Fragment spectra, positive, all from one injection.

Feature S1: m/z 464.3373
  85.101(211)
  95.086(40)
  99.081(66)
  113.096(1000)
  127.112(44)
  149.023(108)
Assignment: Ion formula probably C27H46NO5+. Estimated probability 0.53. tR 5.7 min.

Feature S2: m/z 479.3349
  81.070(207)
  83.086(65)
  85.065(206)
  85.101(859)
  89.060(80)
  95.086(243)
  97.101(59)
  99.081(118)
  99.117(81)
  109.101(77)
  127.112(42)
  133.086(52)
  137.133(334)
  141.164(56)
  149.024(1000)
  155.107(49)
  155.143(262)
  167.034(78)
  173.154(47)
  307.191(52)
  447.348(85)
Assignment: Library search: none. Tentative formulas, best first: C28H47O6+ 0.32. Small ions: 137.133 C10H17+, 95.086 C7H11+, 85.101 C6H13+, 85.065 C5H9O+, 81.070 C6H9+. tR 5.7 min.

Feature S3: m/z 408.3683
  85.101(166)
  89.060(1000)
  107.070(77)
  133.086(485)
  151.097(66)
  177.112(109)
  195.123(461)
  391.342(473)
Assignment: Tentatively 2-[2-[2-(2-tetradecoxyethoxy)ethoxy]ethoxy]ethanol, CCCCCCCCCCCCCCOCCOCCOCCOCCO or a related isomer (C22H46O5, [M+NH4]+). Likely class: Organooxygen compounds. Estimated probability 0.69. tR 5.7 min.
Candidates for C22H46O5 [M+NH4]+, with the chance of each: 2-[2-[2-(2-tetradecoxyethoxy)ethoxy]ethoxy]ethanol, CCCCCCCCCCCCCCOCCOCCOCCOCCO, p=69% | something else, p=31%

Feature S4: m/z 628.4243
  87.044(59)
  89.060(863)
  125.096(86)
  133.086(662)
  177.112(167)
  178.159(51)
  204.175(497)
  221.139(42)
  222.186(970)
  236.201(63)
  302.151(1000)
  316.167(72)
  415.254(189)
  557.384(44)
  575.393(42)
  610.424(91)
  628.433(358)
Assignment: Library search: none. Tentative formulas, best first: C34H62NO7S+ 0.19. Small ions: 89.060 C4H9O2+, 87.044 C4H7O2+. Commonly read as 89.060 (polyethylene glycol unit), though other structures fit. tR 5.7 min.

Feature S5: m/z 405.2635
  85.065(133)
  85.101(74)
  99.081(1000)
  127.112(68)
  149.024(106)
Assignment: Likely formula C24H36O5 ([M+H]+, ion C24H37O5+). Estimated probability 0.73. tR 5.6 min.

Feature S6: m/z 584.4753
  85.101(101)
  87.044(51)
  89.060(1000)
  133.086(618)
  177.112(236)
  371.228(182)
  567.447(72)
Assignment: Tentatively CCCCCCCCCCCCCCOCCOCCOCCOCCOCCOCCOCCOCCO or a related isomer (C30H62O9, [M+NH4]+). Likely class: Organooxygen compounds. Estimated probability 0.65. tR 5.7 min.
Candidates for C30H62O9 [M+NH4]+, with the chance of each: CCCCCCCCCCCCCCOCCOCCOCCOCCOCCOCCOCCOCCO, p=65% | something else, p=35%

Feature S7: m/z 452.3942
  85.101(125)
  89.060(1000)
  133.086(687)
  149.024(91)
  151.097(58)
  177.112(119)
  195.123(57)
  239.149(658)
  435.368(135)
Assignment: [M+NH4]+ of C24H50O6; probably CCCCCCCCCCCCCCOCCOCCOCCOCCOCCO or a near isomer. Estimated probability 0.74. tR 5.7 min.
Candidates for C24H50O6 [M+NH4]+, with the chance of each: CCCCCCCCCCCCCCOCCOCCOCCOCCOCCO, p=74% | something else, p=26%

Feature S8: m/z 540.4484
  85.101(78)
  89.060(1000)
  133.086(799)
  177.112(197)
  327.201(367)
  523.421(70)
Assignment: Tentatively CCCCCCCCCCCCCCOCCOCCOCCOCCOCCOCCOCCO or a related isomer (C28H58O8, [M+NH4]+). Likely class: Organooxygen compounds. Estimated probability 0.60. tR 5.7 min.
Candidates for C28H58O8 [M+NH4]+, with the chance of each: CCCCCCCCCCCCCCOCCOCCOCCOCCOCCOCCOCCO, p=60% | something else, p=40%

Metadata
Sample origin: Amycolatopsis
Instrument: Q-Exactive
Preparation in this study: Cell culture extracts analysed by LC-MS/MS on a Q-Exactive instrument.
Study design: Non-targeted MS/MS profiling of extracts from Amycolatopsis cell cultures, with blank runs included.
Material: cell culture extract
Method: Q-Exactive LC-MS/MS
Title: Amycolatopsis Extracts
